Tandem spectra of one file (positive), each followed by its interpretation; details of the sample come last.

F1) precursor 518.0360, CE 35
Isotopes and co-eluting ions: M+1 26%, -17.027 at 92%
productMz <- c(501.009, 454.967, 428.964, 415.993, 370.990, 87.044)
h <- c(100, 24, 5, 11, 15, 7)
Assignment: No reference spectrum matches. Tentative formulas, best first: C16H20BrF3N3O8+ (74% of fragment height). Neutral losses: NH3 to 501.009. Retention time: 130 s.

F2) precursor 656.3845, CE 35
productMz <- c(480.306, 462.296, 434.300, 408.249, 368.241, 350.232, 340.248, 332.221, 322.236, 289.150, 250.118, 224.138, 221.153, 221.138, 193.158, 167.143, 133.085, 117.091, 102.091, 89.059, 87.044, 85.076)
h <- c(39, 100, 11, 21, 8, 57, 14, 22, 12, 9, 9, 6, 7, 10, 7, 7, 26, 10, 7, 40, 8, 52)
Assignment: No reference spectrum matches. No confident formula. The spectrum may be mixed. Retention time: 134 s.

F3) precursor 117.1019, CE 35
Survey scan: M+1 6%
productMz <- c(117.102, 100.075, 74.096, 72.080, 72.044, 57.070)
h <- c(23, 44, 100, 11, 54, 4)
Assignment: [M+H]+ of C5H12N2O, probably 1,1-diethylurea, CCN(CC)C(N)=O. Likely class: Organic carbonic acids and derivatives. Confidence 0.75. Retention time: 135 s.
Possible structures for C5H12N2O [M+H]+ (probability): 75% 1,1-diethylurea, CCN(CC)C(N)=O; 25% not listed
Peaks: 117.102 C5H13N2O+ precursor; 100.075 C5H10NO+ (NH3 lost); 74.096 C4H12N+ (HNCO lost); 72.080 C4H10N+ (CH3NO lost); 72.044 C3H6NO+ (C2H7N lost); 57.070 C4H9+ (CH4N2O lost)

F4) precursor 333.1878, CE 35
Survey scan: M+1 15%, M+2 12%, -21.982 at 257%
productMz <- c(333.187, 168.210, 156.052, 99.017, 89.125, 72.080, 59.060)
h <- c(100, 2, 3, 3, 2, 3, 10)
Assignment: Ion formula C14H30NaO7+; adduct and structure open. This ion alone may not settle the call. Retention time: 136 s.

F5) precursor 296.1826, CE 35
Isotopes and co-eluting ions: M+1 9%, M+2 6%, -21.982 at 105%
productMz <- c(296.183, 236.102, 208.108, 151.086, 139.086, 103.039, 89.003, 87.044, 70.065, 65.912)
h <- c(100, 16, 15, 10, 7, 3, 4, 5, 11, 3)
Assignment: Ion formula C14H27NNaO4+; adduct and structure open. This ion alone may not settle the call. Retention time: 137 s.

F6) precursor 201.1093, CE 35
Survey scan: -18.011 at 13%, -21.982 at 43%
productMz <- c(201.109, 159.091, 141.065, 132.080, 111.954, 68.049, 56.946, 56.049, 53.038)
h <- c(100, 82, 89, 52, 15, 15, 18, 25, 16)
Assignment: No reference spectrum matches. No confident formula. Retention time: 137 s.

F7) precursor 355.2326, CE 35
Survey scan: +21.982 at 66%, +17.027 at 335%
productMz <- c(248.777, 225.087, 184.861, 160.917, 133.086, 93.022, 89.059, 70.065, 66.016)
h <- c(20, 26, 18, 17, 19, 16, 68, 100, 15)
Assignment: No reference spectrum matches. No confident formula. Retention time: 139 s.

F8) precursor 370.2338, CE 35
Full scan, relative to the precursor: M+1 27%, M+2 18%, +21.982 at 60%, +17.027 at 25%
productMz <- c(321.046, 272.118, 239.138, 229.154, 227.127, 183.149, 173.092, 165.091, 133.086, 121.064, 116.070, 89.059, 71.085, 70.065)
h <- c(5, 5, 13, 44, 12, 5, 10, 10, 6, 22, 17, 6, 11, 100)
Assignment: Ion formula probably C18H32N3O5+. Confidence 0.64. Retention time: 141 s.
Peaks: 239.138 C12H19N2O3+; 229.154 C11H21N2O3+; 227.127 C12H19O4+; 183.149 C10H19N2O+; 173.092 C7H13N2O3+; 165.091 C10H13O2+; 121.064 C8H9O+; 116.070 C5H10NO2+; 71.085 C5H11+; 70.065 C4H8N+

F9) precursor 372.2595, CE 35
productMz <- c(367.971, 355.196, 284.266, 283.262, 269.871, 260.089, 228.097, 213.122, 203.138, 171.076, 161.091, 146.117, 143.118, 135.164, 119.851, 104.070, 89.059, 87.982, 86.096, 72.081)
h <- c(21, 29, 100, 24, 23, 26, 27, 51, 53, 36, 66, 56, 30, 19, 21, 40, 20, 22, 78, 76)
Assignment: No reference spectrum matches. No confident formula. The spectrum may be mixed. Retention time: 141 s.

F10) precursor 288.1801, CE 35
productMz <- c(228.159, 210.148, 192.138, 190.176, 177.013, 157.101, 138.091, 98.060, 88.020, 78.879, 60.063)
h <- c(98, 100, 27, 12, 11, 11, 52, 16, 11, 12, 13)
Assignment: Ion formula probably C14H26NO5+. Confidence 0.89. The spectrum may be mixed. Retention time: 143 s.
Peaks: 228.159 C12H22NO3+ (C2H4O2 lost); 210.148 C12H20NO2+ (C2H6O3 lost); 192.138 C12H18NO+ (C2H8O4 lost); 157.101 C12H13+; 138.091 C8H12NO+; 98.060 C5H8NO+

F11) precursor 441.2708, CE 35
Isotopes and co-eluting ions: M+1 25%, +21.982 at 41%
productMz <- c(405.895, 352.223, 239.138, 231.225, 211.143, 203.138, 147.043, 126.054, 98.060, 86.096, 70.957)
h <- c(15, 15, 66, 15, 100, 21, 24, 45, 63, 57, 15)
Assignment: Ion formula probably C24H38N2NaO4+. This ion alone may not settle the call. Confidence 0.65. Retention time: 143 s.
Peaks: 352.223 C21H31NNaO2+ (C3H7NO2 lost); 239.138 C12H19N2O3+; 211.143 C11H19N2O2+; 203.138 C9H19N2O3+; 147.043 C9H7O2+; 126.054 C6H8NO2+; 98.060 C5H8NO+; 86.096 C5H12N+

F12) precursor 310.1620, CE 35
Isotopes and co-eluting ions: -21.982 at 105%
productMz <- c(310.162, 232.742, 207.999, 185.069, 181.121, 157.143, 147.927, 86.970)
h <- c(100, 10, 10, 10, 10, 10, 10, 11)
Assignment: Ion formula probably C14H25NNaO5+. This ion alone may not settle the call. Retention time: 143 s.

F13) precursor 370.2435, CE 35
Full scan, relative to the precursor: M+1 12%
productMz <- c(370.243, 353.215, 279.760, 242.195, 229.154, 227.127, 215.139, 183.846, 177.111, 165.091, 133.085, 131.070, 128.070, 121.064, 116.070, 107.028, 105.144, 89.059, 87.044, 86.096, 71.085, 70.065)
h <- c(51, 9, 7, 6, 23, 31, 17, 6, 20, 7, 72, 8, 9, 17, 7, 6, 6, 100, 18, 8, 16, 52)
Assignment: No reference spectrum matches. Tentative formulas, best first: C16H36NO8+ (71% of fragment height). Retention time: 145 s.

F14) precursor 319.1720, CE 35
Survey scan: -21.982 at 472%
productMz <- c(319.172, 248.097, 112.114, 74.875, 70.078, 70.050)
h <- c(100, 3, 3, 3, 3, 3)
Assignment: Ion formula C13H28NaO7+; adduct and structure open. This ion alone may not settle the call. Retention time: 146 s.

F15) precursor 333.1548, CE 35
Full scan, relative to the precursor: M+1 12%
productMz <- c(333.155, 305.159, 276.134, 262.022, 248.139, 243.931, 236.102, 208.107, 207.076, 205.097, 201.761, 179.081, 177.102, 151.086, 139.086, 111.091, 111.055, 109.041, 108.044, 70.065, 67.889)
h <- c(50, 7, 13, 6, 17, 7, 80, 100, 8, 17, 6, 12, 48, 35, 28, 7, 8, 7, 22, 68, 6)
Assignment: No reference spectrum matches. Tentative formulas, best first: C16H21N4O4+ (83% of fragment height). If right, neutral C16H20N4O4, [M+H]+. If C16H21N4O4+: peaks explained: 248.139 C13H18N3O2+, 236.102 C11H14N3O3+, 208.107 C10H14N3O2+, 207.076 C10H11N2O3+, 205.097 C11H13N2O2+, 179.081 C9H11N2O2+, 177.102 C10H13N2O+, 151.086 C8H11N2O+, 139.086 C7H11N2O+, 111.091 C6H11N2+, 111.055 C5H7N2O+, 108.044 C6H6NO+, 70.065 C4H8N+. Retention time: 147 s.

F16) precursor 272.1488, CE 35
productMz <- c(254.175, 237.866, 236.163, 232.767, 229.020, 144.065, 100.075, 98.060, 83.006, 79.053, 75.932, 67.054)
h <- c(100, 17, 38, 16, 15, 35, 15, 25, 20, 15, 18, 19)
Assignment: Ion formula C13H22NO5+; adduct and structure open. A better scan would help confirm this. Much of the strong signal is not assigned to this ion. Retention time: 147 s.

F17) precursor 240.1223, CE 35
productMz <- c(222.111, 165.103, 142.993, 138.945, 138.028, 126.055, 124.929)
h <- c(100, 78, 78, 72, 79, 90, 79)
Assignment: Ion formula probably C12H18NO4+. Much of the strong signal is not assigned to this ion. Retention time: 148 s.

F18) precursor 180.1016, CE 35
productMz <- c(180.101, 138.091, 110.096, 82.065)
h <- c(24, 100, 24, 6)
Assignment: [M+H]+ of C10H13NO2; best candidate, uncertain: phenacetin, CCOc1ccc(NC(C)=O)cc1. Confidence 0.53. Retention time: 149 s.
Possible structures for C10H13NO2 [M+H]+ (probability): 53% phenacetin, CCOc1ccc(NC(C)=O)cc1; 5% 1-acetyl-4-ethyl-4H-pyridine-3-carbaldehyde, CCC1C=CN(C(C)=O)C=C1C=O; 42% not listed
Peaks: 180.101 C10H14NO2+ precursor; 138.091 C8H12NO+ (C2H2O lost); 110.096 C7H12N+ (C3H2O2 lost); 82.065 C5H8N+ (C5H6O2 lost)

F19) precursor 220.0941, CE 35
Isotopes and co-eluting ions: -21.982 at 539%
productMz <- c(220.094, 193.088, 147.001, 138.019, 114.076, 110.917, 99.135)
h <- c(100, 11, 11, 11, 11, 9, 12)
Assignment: Ion formula C10H15NNaO3+; adduct and structure open. This ion alone may not settle the call. Retention time: 149 s.

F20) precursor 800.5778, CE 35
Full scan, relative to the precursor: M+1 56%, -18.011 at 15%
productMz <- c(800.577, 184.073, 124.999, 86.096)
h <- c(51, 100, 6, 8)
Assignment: Ion formula probably C44H83NO9P+. Likely class: Glycerophospholipids. Confidence 0.88. Retention time: 150 s.
Peaks: 800.577 C44H83NO9P+ precursor; 184.073 C5H15NO4P+; 124.999 C2H6O4P+; 86.096 C5H12N+

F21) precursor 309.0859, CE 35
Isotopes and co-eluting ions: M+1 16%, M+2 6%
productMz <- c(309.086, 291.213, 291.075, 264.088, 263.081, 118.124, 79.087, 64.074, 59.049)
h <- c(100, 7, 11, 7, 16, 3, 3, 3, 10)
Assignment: Ion C17H13N2O4+, likely [M+H]+ of C17H12N2O4; structure open. Confidence 0.77. Retention time: 150 s.
Possible structures for C17H12N2O4 [M+H]+ (probability): 31% Flazin, O=C(O)c1cc2c([nH]c3ccccc32)c(-c2ccc(CO)o2)n1; 17% Chaetominedione, O=c1[nH]c(O)c2cc3ccccc3nc2c1-c1ccc(CO)o1; 4% COc1ccc2c3ccnc4cc(CC(=O)O)c(=O)n(c2c1)c43 (in silico); 3% O=C1c2ncccc2-c2[nH]c(=O)c3cc(CO)c(CO)cc3c21; 45% not listed
Peaks: 309.086 C17H13N2O4+ precursor; 291.075 C17H11N2O3+ (H2O lost); 264.088 C16H12N2O2+•; 263.081 C16H11N2O2+ (CH2O2 lost)

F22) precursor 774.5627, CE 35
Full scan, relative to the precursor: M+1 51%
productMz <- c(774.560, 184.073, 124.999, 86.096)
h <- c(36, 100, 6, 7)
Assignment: Likely the lipid PC 34:2;O (C42H80NO9P, [M+H]+). Confidence 0.87. Retention time: 151 s.
Peaks: 774.560 C42H81NO9P+ precursor; 184.073 C5H15NO4P+; 124.999 C2H6O4P+; 86.096 C5H12N+

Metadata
Organism or sample type: Homo sapiens
Acquired on: Obitrap ID-X Tribrid
Material: tibial bone
Clinical group: deceased body donor
Decomposition stage: Skeletonised
Method: HILIC, positive ESI, metabolomics
Time: 790 days post-mortem
Study: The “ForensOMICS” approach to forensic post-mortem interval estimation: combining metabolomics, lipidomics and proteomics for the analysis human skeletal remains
